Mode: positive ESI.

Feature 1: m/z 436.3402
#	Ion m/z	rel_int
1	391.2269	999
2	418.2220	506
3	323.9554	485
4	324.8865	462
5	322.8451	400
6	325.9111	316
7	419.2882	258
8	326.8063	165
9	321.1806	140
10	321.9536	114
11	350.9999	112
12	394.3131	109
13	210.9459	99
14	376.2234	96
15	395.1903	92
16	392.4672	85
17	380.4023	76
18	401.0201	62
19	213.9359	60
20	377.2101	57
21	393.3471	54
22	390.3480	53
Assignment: Tentative composition C26H46NO4+. This scan alone may not settle the call. Some main peaks are unassigned, so the spectrum may be mixed. Retention time: 4603 s.

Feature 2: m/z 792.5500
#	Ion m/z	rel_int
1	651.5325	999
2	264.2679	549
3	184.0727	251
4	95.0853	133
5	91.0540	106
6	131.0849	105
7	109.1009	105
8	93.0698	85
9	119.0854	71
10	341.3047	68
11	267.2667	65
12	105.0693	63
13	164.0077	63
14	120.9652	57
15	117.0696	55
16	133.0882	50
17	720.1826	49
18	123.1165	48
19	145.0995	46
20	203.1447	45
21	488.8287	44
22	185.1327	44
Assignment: Losses from the precursor: C2H8NO4P to 651.5325. Fragment formulas: 264.2679 C18H34N+, 184.0727 C5H15NO4P+, 95.0853 C7H11+, 91.0540 C7H7+. The ion is C45H79NO8P+. Class: Glycerophospholipids. Confidence 1.00. Retention time: 4584 s.

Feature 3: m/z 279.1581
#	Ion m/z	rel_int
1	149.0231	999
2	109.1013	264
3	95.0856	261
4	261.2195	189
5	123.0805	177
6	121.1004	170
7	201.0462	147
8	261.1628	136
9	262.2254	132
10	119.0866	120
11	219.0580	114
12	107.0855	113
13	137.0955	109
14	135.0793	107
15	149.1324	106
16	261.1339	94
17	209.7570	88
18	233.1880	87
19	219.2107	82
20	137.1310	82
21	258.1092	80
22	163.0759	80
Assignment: Main product ions: 149.0231 C8H5O3+, 109.1013 C8H13+, 95.0856 C7H11+. C16H23O4+; most likely C16H22O4 as [M+H]+. No structure assigned. Class: Benzene and substituted derivatives. Confidence 0.82. Retention time: 4636 s.

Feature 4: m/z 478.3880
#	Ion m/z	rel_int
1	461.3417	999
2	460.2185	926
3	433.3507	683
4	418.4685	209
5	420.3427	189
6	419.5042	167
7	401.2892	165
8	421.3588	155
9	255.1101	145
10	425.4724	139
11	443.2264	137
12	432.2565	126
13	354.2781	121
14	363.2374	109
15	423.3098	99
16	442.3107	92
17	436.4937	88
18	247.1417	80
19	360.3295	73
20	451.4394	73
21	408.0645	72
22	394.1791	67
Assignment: Tentative composition C29H52NO4+. This scan alone may not settle the call. Some main peaks are unassigned, so the spectrum may be mixed. Retention time: 4617 s.

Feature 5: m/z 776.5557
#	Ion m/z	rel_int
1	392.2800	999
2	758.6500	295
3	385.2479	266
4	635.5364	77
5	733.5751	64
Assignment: Fragment formulas: 392.2800 C23H38NO4+, 385.2479 C21H38O4P+. A weak lead: PE O-40:7, C45H78NO7P, [M+H]+. Confidence 0.66. Retention time: 4633 s.

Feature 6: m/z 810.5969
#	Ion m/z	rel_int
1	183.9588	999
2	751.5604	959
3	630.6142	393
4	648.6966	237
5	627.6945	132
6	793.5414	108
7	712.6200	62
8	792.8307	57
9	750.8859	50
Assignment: Peaks explained: 751.5604 C44H80O7P+, 630.6142 C42H80NO2+. Tentative composition C46H85NO8P+. Retention time: 4579 s.

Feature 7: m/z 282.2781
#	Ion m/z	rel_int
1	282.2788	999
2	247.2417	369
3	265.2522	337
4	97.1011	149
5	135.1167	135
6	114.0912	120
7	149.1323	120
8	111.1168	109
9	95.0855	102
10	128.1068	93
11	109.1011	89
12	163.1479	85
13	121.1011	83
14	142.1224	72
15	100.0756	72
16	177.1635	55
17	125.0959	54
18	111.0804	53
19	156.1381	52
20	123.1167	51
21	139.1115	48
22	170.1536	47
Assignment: Losses from the precursor: NH3 to 265.2522, H2O + NH3 to 247.2417. Fragments: 265.2522 C18H33O+, 247.2417 C18H31+, 135.1167 C10H15+, 97.1011 C7H13+. A weak lead: FA 18:1 amide, C18H35NO, [M+H]+. Confidence 0.53. Retention time: 4649 s.

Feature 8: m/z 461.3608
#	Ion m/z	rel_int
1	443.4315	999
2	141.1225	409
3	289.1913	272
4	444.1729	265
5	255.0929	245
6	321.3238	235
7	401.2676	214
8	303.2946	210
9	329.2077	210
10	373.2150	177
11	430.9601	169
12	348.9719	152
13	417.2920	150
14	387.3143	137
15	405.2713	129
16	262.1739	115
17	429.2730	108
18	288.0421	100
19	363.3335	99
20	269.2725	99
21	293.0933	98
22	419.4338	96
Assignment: Tentative composition C29H49O4+. This scan alone may not settle the call. Some main peaks are unassigned, so the spectrum may be mixed. Retention time: 4627 s.

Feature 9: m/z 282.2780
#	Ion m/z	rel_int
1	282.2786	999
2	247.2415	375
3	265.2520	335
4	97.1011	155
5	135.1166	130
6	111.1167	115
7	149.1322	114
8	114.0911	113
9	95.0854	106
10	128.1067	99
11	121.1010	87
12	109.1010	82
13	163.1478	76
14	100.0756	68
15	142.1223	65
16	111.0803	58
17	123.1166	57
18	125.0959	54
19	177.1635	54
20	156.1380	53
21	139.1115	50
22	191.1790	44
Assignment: Losses from the precursor: NH3 to 265.2520, H2O + NH3 to 247.2415. Peaks explained: 265.2520 C18H33O+, 247.2415 C18H31+. A weak lead: FA 18:1 amide, C18H35NO, [M+H]+. Confidence 0.53. Retention time: 4582 s.

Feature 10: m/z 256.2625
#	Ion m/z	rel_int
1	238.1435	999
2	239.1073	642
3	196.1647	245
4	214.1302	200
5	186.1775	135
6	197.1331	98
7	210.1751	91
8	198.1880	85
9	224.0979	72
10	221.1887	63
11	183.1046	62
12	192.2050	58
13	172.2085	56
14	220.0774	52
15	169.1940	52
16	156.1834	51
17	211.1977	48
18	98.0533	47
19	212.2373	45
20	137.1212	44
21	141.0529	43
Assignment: Main product ions: 212.2373 C14H30N+, 169.1940 C12H25+. Tentative composition C16H34NO+. Some main peaks are unassigned, so the spectrum may be mixed. Retention time: 4647 s.

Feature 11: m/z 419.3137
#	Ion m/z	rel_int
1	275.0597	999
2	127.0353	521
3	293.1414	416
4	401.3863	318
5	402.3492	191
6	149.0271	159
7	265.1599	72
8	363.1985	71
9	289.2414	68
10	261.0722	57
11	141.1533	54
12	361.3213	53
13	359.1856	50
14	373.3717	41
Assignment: Tentative composition C26H43O4+. This scan alone may not settle the call. Some main peaks are unassigned, so the spectrum may be mixed. Retention time: 4580 s.

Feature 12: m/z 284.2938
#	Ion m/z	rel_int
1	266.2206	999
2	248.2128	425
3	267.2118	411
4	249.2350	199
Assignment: Tentative composition C18H38NO+. This scan alone may not settle the call. Retention time: 4584 s.

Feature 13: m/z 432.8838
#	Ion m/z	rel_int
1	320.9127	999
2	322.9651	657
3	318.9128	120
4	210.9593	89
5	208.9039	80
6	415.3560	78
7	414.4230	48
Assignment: Likely inorganic or metal-containing ion. Confidence 0.65. Retention time: 4631 s.

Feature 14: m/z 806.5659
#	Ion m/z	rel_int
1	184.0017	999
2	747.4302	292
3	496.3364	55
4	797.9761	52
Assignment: C46H81NO8P+; most likely C46H80NO8P as [M+H]+. No structure assigned. Class: Glycerophospholipids. Confidence 0.72. Retention time: 4604 s.
Structure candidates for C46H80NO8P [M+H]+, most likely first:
- CCC=CCC=CCC=CCC=CCC=CCCCCCCCC(=O)OCC(O)COP(=O)(O)OCCNC(=O)CCCCCCCC=CCCCCCCC (13%)
- not listed (87%)

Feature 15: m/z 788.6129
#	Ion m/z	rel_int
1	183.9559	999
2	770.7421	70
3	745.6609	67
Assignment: Tentative composition C44H87NO8P+. Class: Glycerophospholipids. Confidence 0.72. Retention time: 4609 s.

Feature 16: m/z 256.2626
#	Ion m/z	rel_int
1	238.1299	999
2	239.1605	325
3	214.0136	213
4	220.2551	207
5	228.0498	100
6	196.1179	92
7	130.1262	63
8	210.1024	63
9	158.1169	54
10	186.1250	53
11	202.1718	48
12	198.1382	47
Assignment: Tentative composition C16H34NO+. Retention time: 4578 s.

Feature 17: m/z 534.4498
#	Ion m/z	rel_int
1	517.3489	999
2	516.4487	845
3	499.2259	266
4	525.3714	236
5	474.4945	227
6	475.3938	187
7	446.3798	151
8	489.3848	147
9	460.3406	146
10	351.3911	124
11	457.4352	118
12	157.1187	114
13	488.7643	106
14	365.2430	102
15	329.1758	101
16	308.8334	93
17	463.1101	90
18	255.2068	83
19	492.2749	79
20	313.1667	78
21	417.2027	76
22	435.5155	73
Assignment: Tentative composition C33H60NO4+. Some main peaks are unassigned, so the spectrum may be mixed. Retention time: 4630 s.

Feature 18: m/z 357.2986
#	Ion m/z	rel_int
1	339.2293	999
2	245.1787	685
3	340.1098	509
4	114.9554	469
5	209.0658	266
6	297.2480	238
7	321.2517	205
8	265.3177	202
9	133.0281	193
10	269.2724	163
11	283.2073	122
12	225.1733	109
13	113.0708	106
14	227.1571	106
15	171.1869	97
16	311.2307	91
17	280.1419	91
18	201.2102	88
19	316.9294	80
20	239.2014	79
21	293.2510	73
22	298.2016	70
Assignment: Tentative composition C21H41O4+. Some main peaks are unassigned, so the spectrum may be mixed. Retention time: 4605 s.

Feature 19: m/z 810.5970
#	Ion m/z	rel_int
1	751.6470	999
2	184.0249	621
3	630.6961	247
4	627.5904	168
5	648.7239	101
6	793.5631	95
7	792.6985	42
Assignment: Tentative composition C46H85NO8P+. Some main peaks are unassigned, so the spectrum may be mixed. Retention time: 4648 s.

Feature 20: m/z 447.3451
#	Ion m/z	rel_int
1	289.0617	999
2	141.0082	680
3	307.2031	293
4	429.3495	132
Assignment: Tentative composition C28H47O4+. This scan alone may not settle the call. Some main peaks are unassigned, so the spectrum may be mixed. Retention time: 4642 s.

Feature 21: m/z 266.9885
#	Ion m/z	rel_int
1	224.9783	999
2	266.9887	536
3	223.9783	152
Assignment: Likely inorganic or metal-containing ion. Confidence 0.80. Retention time: 4639 s.

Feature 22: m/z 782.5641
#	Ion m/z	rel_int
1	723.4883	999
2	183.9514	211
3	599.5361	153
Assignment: Tentative composition C42H82NNaO8P+. Retention time: 4610 s.

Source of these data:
Species: Mus musculus
Instrument: LTQ Orbitrap Velos
Study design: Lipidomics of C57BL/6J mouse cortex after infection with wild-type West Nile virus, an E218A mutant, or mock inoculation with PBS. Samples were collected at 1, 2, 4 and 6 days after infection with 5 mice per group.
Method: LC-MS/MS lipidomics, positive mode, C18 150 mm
Treatment: mock (PBS)
Material: brain cortex
Strain: C57BL/6J
Time: 1 days
Extract: MPLEx chloroform/methanol, lipid phase
Dataset: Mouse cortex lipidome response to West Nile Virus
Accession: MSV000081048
